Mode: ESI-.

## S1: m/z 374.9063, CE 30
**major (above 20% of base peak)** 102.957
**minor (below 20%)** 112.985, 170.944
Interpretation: Reads as salt cluster ion (C5H5O10ClNa5-). RT = 14.3 min

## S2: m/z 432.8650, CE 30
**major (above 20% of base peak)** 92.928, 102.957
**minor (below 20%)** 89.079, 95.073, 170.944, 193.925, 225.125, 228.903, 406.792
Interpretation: Likely inorganic or metal-containing ion. RT = 14.3 min

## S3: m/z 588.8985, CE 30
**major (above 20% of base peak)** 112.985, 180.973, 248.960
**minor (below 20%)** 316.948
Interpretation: Likely inorganic or metal-containing ion. RT = 16.5 min

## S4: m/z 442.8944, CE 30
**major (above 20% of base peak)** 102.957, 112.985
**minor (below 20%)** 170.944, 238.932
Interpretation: Likely inorganic or metal-containing ion. RT = 16.5 min

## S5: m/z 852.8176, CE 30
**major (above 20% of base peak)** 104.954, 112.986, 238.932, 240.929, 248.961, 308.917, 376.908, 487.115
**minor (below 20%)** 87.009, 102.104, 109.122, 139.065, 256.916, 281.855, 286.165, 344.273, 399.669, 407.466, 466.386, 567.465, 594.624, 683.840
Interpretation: Unassigned. RT = 17.2 min

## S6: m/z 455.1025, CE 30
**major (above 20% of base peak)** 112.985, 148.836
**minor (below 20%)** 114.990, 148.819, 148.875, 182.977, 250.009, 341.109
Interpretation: Reads as magnesium adduct ion (MgC16H24O12Na-). RT = 17.3 min

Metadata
Species: Helicoverpa armigera
Acquired on: Thermo Fusion Tribrid Orbitrap
Preparation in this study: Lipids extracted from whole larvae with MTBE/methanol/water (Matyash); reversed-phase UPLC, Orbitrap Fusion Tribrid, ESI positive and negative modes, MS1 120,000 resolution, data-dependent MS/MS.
Run details: medium: artificial diet; time: late response (48 h); material: whole larvae; method: negative mode; treatment: artificial diet (control)
Study: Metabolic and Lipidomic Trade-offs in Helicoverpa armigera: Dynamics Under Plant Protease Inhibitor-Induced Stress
